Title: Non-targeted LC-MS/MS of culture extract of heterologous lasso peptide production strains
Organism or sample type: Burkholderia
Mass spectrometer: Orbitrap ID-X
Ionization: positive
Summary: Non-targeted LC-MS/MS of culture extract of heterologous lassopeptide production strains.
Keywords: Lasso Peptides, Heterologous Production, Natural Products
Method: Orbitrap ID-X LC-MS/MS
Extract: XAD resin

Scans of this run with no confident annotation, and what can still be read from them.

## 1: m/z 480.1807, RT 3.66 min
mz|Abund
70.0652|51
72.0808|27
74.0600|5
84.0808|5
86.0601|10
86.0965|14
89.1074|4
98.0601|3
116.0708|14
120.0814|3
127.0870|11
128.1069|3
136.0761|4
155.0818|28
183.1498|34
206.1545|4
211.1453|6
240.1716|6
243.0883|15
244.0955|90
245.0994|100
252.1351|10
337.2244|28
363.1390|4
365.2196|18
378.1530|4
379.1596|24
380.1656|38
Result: Low-mass fragments fit 155.0818 C7H11N2O2+, 127.0870 C6H11N2O+, 116.0708 C5H10NO2+, 86.0965 C5H12N+, 86.0601 C4H8NO+, 84.0808 C5H10N+, 74.0600 C3H8NO+, 72.0808 C4H10N+, 70.0652 C4H8N+.

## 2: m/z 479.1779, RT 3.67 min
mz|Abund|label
70.0652|4|C4H8N+
72.0808|4|C4H10N+
110.0713|4|
243.0881|18|C12H11N4O2+
244.0959|100|C12H12N4O2+•
245.1039|3|
362.1345|3|
378.1543|11|C19H24NO7+
379.1619|28|C17H23N4O6+
Result: Tentative composition C21H27N4O9+.

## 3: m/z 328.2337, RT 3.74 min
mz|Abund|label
59.0491|19|C3H7O+
70.0650|10|
72.0806|3|
86.0963|4|
87.0439|6|C4H7O2+
89.0596|100|C4H9O2+
98.0599|7|
103.0753|3|
133.0860|54|
147.1019|2|
Result: Likely formula C14H30O7 ([M+NH4]+, ion C14H34NO7+). Class: Organooxygen compounds.
Candidates for C14H30O7 [M+NH4]+, with the chance of each: CCOCCOCCOCCOCCOCCOCCO (0.28); CCC(O)COCCOCCOCCOCCOCCO (0.03); not listed (0.69)

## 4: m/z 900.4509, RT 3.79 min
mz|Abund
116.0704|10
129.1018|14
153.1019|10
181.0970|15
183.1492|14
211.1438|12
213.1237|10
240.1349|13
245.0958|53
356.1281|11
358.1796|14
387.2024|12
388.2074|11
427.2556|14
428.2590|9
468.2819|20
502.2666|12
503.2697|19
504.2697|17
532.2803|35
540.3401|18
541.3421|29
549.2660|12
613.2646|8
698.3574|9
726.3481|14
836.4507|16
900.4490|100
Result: Low-mass fragments fit 153.1019 C8H13N2O+, 129.1018 C6H13N2O+, 116.0704 C5H10NO2+.

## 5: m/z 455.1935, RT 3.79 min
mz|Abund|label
70.0649|100|C4H8N+
72.0806|16|C4H10N+
84.0444|4|C4H6NO+
84.0804|7|C5H10N+
86.0600|3|
86.0961|16|C5H12N+
98.0964|4|
116.0704|17|C5H10NO2+
122.0711|6|C6H8N3+
129.1022|3|
130.0649|6|C9H8N+
150.0548|41|C8H8NO2+
152.0706|7|C8H10NO2+
153.1021|17|C8H13N2O+
159.0915|11|C10H11N2+
169.1333|14|C9H17N2O+
181.0975|3|
183.1494|3|
197.1285|11|C10H17N2O2+
213.0881|3|
213.1235|15|C10H17N2O3+
215.1393|73|C10H19N2O3+
253.0977|7|C15H13N2O2+
271.1102|3|
281.1292|11|C17H17N2O2+
289.1187|16|C15H17N2O4+
298.1768|11|
306.1455|16|C15H20N3O4+
Result: Tentative composition C23H27N4O6+.

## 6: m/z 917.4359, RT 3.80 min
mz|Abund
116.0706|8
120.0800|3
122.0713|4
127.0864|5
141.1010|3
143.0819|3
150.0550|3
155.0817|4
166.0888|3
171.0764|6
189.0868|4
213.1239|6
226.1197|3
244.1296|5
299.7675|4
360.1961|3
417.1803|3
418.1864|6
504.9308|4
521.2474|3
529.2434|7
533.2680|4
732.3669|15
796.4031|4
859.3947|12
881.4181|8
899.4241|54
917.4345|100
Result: Losses from the precursor: H2O to 899.4241. Low-mass fragments fit 171.0764 C7H11N2O3+, 155.0817 C7H11N2O2+, 127.0864 C6H11N2O+, 122.0713 C6H8N3+, 116.0706 C5H10NO2+.

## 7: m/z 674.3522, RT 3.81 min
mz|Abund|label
84.0442|11|C4H6NO+
84.0807|29|C5H10N+
86.0598|17|C4H8NO+
86.0962|26|C5H12N+
98.0599|18|C5H8NO+
101.0706|8|C4H9N2O+
115.0866|21|C5H11N2O+
116.0705|14|C5H10NO2+
120.0807|79|C8H10N+
122.0714|8|C6H8N3+
126.0547|8|C6H8NO2+
129.1022|19|C6H13N2O+
150.0547|9|C8H8NO2+
189.0873|15|C7H13N2O4+
198.1241|14|C9H16N3O2+
213.1242|8|C10H17N2O3+
217.1340|100|C13H17N2O+
226.1192|65|C10H16N3O3+
245.1292|47|C14H17N2O2+
313.1517|19|C13H21N4O5+
315.1673|11|C13H23N4O5+
323.1718|17|C15H23N4O4+
333.1784|9|
428.2123|8|
430.2315|52|
470.2422|16|C26H34N2O6+•
527.2837|75|C23H39N6O8+
674.3531|44|precursor
Result: Likely CC(C)C(NC(=O)C(CO)NC(=O)C(CCC(N)=O)NC(=O)C1CCCN1C(=O)C1CCCN1C(=O)C(N)Cc1ccccc1)C(=O)O or a close isomer (C32H47N7O9, [M+H]+). Class: Polypeptides.
Candidates for C32H47N7O9 [M+H]+, with the chance of each: CC(C)C(NC(=O)C(CO)NC(=O)C(CCC(N)=O)NC(=O)C1CCCN1C(=O)C1CCCN1C(=O)C(N)Cc1ccccc1)C(=O)O (0.72); not listed (0.28)

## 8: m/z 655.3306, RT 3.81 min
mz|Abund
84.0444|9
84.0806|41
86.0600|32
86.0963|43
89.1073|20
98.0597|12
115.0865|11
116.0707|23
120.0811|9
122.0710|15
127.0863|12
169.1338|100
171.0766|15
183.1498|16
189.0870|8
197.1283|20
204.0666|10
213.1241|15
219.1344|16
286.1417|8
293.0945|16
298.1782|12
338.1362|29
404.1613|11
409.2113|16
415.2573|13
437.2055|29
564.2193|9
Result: Low-mass fragments fit 171.0766 C7H11N2O3+, 169.1338 C9H17N2O+, 127.0863 C6H11N2O+, 122.0710 C6H8N3+, 120.0811 C8H10N+, 116.0707 C5H10NO2+, 115.0865 C5H11N2O+, 98.0597 C5H8NO+, 89.1073 C4H13N2+, 86.0963 C5H12N+, 86.0600 C4H8NO+, 84.0806 C5H10N+, 84.0444 C4H6NO+.

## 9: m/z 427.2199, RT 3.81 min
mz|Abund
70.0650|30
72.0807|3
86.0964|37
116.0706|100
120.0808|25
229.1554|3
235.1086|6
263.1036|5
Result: Formula candidates: C19H31N4O7+ 0.48. Low-mass fragments fit 120.0808 C8H10N+, 116.0706 C5H10NO2+, 86.0964 C5H12N+, 70.0650 C4H8N+.

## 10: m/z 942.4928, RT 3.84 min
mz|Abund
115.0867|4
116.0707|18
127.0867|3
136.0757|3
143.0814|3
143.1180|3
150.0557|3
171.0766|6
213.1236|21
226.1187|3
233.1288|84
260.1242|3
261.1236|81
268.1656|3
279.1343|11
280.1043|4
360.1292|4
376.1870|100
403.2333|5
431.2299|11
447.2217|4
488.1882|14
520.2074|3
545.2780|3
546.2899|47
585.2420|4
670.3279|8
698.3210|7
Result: Low-mass fragments fit 171.0766 C7H11N2O3+, 116.0707 C5H10NO2+.

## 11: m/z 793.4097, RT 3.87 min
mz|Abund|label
86.0600|4|C4H8NO+
86.0963|9|C5H12N+
116.0706|79|C5H10NO2+
117.0741|19|
122.0715|6|C6H8N3+
125.0711|17|C6H9N2O+
127.0863|5|C6H11N2O+
129.1027|4|
130.0654|8|C9H8N+
155.0816|6|C7H11N2O2+
159.0921|12|C10H11N2+
170.0600|8|C11H8NO+
171.0766|4|
173.0933|3|
213.1240|27|C10H17N2O3+
229.1562|3|
239.1185|7|C15H15N2O+
256.1453|42|C15H18N3O+
267.1127|5|C16H15N2O2+
284.1406|91|C18H20O3+•
284.1743|4|
285.1218|4|
302.1521|6|
382.1785|15|C22H20N7+
397.2115|8|C23H29N2O4+
398.2143|9|
399.2058|100|C26H27N2O2+
781.5957|3|
Result: Tentative composition C36H57N8O12+. Another ion of the same compound would help confirm this.

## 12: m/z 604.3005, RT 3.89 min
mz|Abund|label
84.0441|8|C4H6NO+
84.0806|12|C5H10N+
86.0962|11|C5H12N+
89.1069|9|C4H13N2+
110.0710|44|C5H8N3+
115.0863|8|C5H11N2O+
116.0704|42|C5H10NO2+
122.0711|8|C6H8N3+
123.0788|29|C6H9N3+•
124.0866|53|C6H10N3+
136.0755|61|C8H10NO+
169.1335|83|C9H17N2O+
197.1286|42|C10H17N2O2+
201.1230|10|C9H17N2O3+
202.0869|8|C12H12NO2+
213.1236|19|C10H17N2O3+
227.1028|90|C10H15N2O4+
229.1183|11|C10H17N2O4+
233.1288|100|C13H17N2O2+
261.1237|86|C14H17N2O3+
293.1147|12|
326.1717|71|C15H24N3O5+
360.1923|37|C19H26N3O4+
426.2043|9|
441.2344|10|C20H33N4O7+
461.2409|22|
489.2348|65|C24H33N4O7+
604.2992|18|precursor
Result: Likely beta-casochemotide-1, CC(C)C(NC(=O)C1CCCN1C(=O)C(N)Cc1ccc(O)cc1)C(=O)NC(CCC(=O)O)C(=O)N1CCCC1C(=O)O or a close isomer (C29H41N5O9, [M+H]+). Class: Polypeptides.
Candidates for C29H41N5O9 [M+H]+, with the chance of each: beta-casochemotide-1, CC(C)C(NC(=O)C1CCCN1C(=O)C(N)Cc1ccc(O)cc1)C(=O)NC(CCC(=O)O)C(=O)N1CCCC1C(=O)O (0.77); not listed (0.23)

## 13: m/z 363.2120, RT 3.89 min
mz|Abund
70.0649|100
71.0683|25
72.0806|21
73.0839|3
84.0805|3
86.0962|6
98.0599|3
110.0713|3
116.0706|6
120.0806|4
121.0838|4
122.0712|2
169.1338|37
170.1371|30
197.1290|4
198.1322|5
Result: Low-mass fragments fit 169.1338 C9H17N2O+, 116.0706 C5H10NO2+, 86.0962 C5H12N+, 72.0806 C4H10N+, 70.0649 C4H8N+.

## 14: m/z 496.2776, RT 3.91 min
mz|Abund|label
70.0649|100|C4H8N+
72.0805|14|C4H10N+
84.0806|2|
86.0961|17|C5H12N+
98.0597|8|C5H8NO+
116.0705|3|
126.0548|6|C6H8NO2+
141.1021|9|C7H13N2O+
159.0764|4|
169.0970|5|C8H13N2O2+
169.1337|4|
183.1493|60|C10H19N2O+
187.0711|2|
189.1236|3|
197.1283|3|
211.1444|32|C11H19N2O2+
213.1237|13|C10H17N2O3+
241.1187|2|
266.1523|2|
284.1258|2|
286.1771|22|C13H24N3O4+
308.1976|5|C16H26N3O3+
328.2250|3|
383.2308|28|
397.2108|2|
425.2799|2|
Result: Likely formula C23H37N5O7 ([M+H]+, ion C23H38N5O7+).
Candidates for C23H37N5O7 [M+H]+, with the chance of each: Mullinamide A, CCC(C)C1NC(=O)C2CCCN2C(=O)CNC(=O)C(CCC(=O)O)NC(=O)C(C(C)C)NC1=O (0.06); CCC(C)C1NC(=O)C(C(C)CC)NC(=O)C2CCCN2C(=O)C(CC(=O)O)NC(=O)CNC1=O (in silico) (0.03); CCC(C)C1NC(=O)C2CCCN2C(=O)C(C(C)C)NC(=O)CNC(=O)C(CCC(=O)O)NC1=O (in silico) (0.03); not listed (0.88)

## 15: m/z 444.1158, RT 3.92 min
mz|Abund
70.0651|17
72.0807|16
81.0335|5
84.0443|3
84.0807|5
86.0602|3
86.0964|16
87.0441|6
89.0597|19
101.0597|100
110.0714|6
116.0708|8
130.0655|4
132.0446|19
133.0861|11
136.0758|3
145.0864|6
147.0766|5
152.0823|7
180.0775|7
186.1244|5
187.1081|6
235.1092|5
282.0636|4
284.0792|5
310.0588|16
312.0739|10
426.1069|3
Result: Formula candidates: C19H18N5O8+ 0.71. The first would be C19H17N5O8 as [M+H]+. Assuming C19H18N5O8+: peaks explained: 180.0775 C8H10N3O2+, 152.0823 C7H10N3O+, 147.0766 C5H11N2O3+, 132.0446 C8H6NO+, 116.0708 C5H10NO2+, 110.0714 C5H8N3+, 101.0597 C5H9O2+, 89.0597 C4H9O2+, 87.0441 C4H7O2+, 84.0807 C5H10N+, 81.0335 C5H5O+, 72.0807 C4H10N+, 70.0651 C4H8N+.

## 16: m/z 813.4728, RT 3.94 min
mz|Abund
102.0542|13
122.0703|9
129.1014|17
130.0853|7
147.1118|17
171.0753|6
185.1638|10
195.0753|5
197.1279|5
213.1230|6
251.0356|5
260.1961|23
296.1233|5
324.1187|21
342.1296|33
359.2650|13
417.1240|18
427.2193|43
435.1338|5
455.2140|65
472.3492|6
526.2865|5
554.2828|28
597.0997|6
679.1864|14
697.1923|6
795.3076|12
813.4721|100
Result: Not annotated.

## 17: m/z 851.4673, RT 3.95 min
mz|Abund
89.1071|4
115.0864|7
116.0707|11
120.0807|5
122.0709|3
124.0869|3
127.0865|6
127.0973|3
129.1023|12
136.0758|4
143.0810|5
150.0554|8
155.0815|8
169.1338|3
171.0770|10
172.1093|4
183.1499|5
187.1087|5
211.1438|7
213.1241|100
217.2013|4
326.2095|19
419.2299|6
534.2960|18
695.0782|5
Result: Low-mass fragments fit 171.0770 C7H11N2O3+, 155.0815 C7H11N2O2+, 143.0810 C6H11N2O2+, 129.1023 C6H13N2O+, 127.0865 C6H11N2O+, 116.0707 C5H10NO2+, 115.0864 C5H11N2O+.

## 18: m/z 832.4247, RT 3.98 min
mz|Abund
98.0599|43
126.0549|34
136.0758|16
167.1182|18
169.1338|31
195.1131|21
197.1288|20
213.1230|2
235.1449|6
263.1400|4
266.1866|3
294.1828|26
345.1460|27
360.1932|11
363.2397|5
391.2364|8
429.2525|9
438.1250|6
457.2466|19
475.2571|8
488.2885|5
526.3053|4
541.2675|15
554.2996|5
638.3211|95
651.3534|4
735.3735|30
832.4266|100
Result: Low-mass fragments fit 169.1338 C9H17N2O+, 167.1182 C9H15N2O+, 136.0758 C8H10NO+, 126.0549 C6H8NO2+, 98.0599 C5H8NO+.

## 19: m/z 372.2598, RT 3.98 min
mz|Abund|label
69.0697|5|C5H9+
70.0650|8|
72.0806|3|
84.0443|12|
84.0806|3|
86.0964|100|
89.0596|21|C4H9O2+
90.0630|6|
91.0642|4|
102.0549|7|
116.0706|3|
130.0652|2|
132.0807|2|
132.1020|9|
133.0859|8|
134.0893|4|
135.0908|3|
141.0662|2|
146.0606|3|
159.0919|8|
160.0953|7|
188.0710|9|
189.0744|13|
197.1290|15|
215.1398|34|
231.1141|3|
243.1350|28|
Result: Composition C16H38NO8+; not identified further. Class: Organooxygen compounds. A better scan would help confirm this.
